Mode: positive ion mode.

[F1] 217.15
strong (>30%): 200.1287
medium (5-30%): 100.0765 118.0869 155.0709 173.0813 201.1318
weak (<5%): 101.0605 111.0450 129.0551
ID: No confident formula. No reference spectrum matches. RT 11.2 min.

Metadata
Mass spectrometer: Q Exactive
Study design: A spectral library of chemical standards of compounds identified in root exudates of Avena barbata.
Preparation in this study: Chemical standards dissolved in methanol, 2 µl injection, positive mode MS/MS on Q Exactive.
Run type: standard
Extract: methanol
Method: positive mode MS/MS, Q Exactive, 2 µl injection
Material: chemical standards of root exudate compounds
Study: Library of exudate compounds
Tags: Exudates, compounds, LCMS
MassIVE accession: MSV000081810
